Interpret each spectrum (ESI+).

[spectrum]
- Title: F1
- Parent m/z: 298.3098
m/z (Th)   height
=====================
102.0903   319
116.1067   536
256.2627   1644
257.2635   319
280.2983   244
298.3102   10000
[M+H]+ of C19H39NO; a weak lead is N-ethylheptadecanamide, CCCCCCCCCCCCCCCCC(=O)NCC or something close to it. Likely class: Fatty Acyls. RT 9.2 min.
Peak formulas, by exact mass: 102.0903: C5H12NO+; 116.1067: C6H14NO+; 256.2627: C16H34NO+ (loss of C3H6); 280.2983: C19H38N+ (loss of H2O); 298.3102: C19H40NO+ (precursor)

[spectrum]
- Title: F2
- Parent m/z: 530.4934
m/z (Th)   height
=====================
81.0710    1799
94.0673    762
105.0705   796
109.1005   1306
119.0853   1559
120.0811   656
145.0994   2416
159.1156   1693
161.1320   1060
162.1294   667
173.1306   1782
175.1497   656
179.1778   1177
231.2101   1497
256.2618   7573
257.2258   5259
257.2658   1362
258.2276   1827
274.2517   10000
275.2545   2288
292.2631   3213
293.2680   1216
A weak lead: Cer 35:3;O2, C35H65NO3, [M+H-H2O]+. RT 10.8 min.
Peak formulas, by exact mass: 109.1005: C8H13+; 119.0853: C9H11+; 120.0811: C8H10N+; 159.1156: C12H15+; 161.1320: C12H17+; 173.1306: C13H17+; 179.1778: C13H23+; 231.2101: C17H27+; 256.2618: C16H34NO+; 257.2258: C19H29+; 274.2517: C19H32N+; 292.2631: C19H34NO+

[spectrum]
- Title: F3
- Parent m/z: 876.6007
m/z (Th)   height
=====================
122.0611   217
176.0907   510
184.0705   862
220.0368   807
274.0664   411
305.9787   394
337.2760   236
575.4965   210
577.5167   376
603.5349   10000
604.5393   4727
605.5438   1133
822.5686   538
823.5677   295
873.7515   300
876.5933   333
Best ion formula, uncertain: C46H87NO12P+. RT 9.5 min.
Peak formulas, by exact mass: 176.0907: C7H14NO4+; 220.0368: C7H11NO5P+; 274.0664: C7H17NO8P+; 603.5349: C39H71O4+; 876.5933: C46H87NO12P+ (precursor)

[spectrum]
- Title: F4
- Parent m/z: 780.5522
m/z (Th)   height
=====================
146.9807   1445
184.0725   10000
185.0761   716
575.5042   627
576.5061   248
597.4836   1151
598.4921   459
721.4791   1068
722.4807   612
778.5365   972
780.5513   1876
Best ion formula, uncertain: C42H80NNaO8P+. Likely class: Glycerophospholipids. RT 10.8 min.
Peak formulas, by exact mass: 146.9807: C2H5NaO4P+; 780.5513: C42H80NNaO8P+ (precursor)

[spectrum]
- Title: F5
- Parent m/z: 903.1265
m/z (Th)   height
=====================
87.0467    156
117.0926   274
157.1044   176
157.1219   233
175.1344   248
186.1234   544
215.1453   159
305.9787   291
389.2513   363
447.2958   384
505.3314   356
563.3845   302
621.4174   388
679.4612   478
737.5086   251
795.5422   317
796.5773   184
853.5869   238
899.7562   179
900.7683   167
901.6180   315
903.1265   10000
Fragments with one fitting formula: 157.1219 C9H17O2+. No formula scored well. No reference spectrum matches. RT 10.8 min.

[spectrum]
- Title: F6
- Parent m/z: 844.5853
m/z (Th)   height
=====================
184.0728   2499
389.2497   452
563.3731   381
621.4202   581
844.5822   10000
Best ion formula, uncertain: C49H83NO8P+. RT 10.5 min.
Peak formulas, by exact mass: 184.0728: C5H15NO4P+; 563.3731: C36H51O5+; 844.5822: C49H83NO8P+ (precursor)

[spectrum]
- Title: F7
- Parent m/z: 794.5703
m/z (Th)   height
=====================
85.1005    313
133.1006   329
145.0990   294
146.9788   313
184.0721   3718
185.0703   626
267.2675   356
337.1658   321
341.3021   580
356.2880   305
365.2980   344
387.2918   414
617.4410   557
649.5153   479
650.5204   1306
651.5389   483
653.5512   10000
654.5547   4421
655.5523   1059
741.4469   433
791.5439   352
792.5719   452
Composition C45H81NO8P+; not identified further. RT 10.7 min.
Peak formulas, by exact mass: 184.0721: C5H15NO4P+; 341.3021: C21H41O3+

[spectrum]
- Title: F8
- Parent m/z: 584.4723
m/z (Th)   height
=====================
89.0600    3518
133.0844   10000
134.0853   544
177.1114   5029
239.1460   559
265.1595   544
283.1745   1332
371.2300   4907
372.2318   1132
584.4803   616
[M+NH4]+ of C30H62O9; a weak lead is CCCCCCCCCCCCCCOCCOCCOCCOCCOCCOCCOCCOCCO or something close to it. Likely class: Organooxygen compounds. RT 8.4 min.
Chance of each structure for C30H62O9 [M+NH4]+: CCCCCCCCCCCCCCOCCOCCOCCOCCOCCOCCOCCOCCO (0.58); none of these (0.42)
Peak formulas, by exact mass: 89.0600: C4H9O2+; 133.0844: C6H13O3+; 177.1114: C8H17O4+; 283.1745: C12H27O7+

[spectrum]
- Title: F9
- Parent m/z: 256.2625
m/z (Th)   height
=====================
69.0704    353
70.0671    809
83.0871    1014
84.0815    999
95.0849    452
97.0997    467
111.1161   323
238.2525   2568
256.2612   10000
Likely formula C16H33NO ([M+H]+, ion C16H34NO+). This scan alone may not settle the call. RT 9.1 min.
Peak formulas, by exact mass: 69.0704: C5H9+; 95.0849: C7H11+; 111.1161: C8H15+; 238.2525: C16H32N+ (loss of H2O); 256.2612: C16H34NO+ (precursor)

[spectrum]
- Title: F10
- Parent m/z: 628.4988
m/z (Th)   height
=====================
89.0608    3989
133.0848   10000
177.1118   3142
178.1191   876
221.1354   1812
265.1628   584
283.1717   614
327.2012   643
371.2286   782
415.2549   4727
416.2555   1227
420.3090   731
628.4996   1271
Likely formula C32H66O10 ([M+NH4]+, ion C32H70NO10+). Likely class: Organooxygen compounds. RT 8.3 min.
Chance of each structure for C32H66O10 [M+NH4]+: CCCCCCCCCCCCCCOCCOCCOCCOCCOCCOCCOCCOCCOCCO (0.29); CCCCCCCCCCCCC(C)OCCOCCOCCOCCOCCOCCOCCOCCOCCO (in silico) (0.04); none of these (0.67)
Peak formulas, by exact mass: 133.0848: C6H13O3+; 177.1118: C8H17O4+; 265.1628: C12H25O6+; 327.2012: C14H31O8+; 628.4996: C32H70NO10+ (precursor)

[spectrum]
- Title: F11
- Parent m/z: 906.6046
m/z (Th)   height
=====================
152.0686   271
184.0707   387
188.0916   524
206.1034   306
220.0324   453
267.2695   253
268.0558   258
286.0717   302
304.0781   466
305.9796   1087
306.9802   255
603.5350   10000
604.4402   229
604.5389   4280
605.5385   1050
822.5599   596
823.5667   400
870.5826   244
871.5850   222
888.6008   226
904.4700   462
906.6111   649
[M+H]+ of C47H88NO13P; a weak lead is CCCCCC=CCC=CCCCCCCCC(=O)OC(COC(=O)CCCCCCCCCCCCCCCCC)COP(=O)(O)OCCNCC1(O)OCC(O)C(O)C1O or something close to it. Likely class: Glycerophospholipids. RT 9.3 min.
Chance of each structure for C47H88NO13P [M+H]+: CCCCCC=CCC=CCCCCCCCC(=O)OC(COC(=O)CCCCCCCCCCCCCCCCC)COP(=O)(O)OCCNCC1(O)OCC(O)C(O)C1O (0.29); none of these (0.71)
Peak formulas, by exact mass: 188.0916: C8H14NO4+; 304.0781: C8H19NO9P+; 603.5350: C39H71O4+; 822.5599: C46H81NO9P+ (loss of CH8O4); 906.6111: C47H89NO13P+ (precursor)

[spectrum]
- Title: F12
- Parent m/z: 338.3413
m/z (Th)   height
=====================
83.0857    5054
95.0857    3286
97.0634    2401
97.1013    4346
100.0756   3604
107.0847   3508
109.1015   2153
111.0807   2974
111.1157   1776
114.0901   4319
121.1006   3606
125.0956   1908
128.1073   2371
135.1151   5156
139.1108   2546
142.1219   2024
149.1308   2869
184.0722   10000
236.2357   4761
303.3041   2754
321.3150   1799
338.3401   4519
Losses from the precursor: H2O + NH3 to 303.3041. Fragments with one fitting formula: 125.0956 C8H13O+, 121.1006 C9H13+, 111.1157 C8H15+, 111.0807 C7H11O+, 109.1015 C8H13+, 107.0847 C8H11+, 100.0756 C5H10NO+, 97.1013 C7H13+, 95.0857 C7H11+, 83.0857 C6H11+. No formula scored well. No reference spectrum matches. RT 9.6 min.

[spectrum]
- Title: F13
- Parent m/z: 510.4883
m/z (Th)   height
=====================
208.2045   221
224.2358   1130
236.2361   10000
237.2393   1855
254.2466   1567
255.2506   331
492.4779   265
Probably Cer 32:1;O2, C32H63NO3, as [M+H]+. RT 10.7 min.
Peak formulas, by exact mass: 224.2358: C15H30N+; 236.2361: C16H30N+; 254.2466: C16H32NO+

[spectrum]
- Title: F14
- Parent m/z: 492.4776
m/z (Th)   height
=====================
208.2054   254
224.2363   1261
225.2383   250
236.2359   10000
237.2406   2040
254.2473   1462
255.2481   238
A weak lead: Cer 32:1;O2, C32H63NO3, [M+H-H2O]+. RT 10.7 min.
Peak formulas, by exact mass: 224.2363: C15H30N+; 236.2359: C16H30N+; 254.2473: C16H32NO+

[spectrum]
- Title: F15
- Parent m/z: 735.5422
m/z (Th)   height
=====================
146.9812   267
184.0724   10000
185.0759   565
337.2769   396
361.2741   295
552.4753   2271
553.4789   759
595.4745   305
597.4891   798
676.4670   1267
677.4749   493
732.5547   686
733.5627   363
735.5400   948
Probably SM 37:5;O3, C42H77N2O7P, as [M+H-H2O]+. RT 10.2 min.
Peak formulas, by exact mass: 184.0724: C5H15NO4P+; 676.4670: C39H67NO6P+ (loss of C3H9N); 735.5400: C42H76N2O6P+ (precursor)

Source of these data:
Source given for the study: food metagenome
Instrument: maXis
Sample: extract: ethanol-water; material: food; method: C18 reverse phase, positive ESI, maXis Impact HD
Study: GFOP - Food - Plate1-26;28
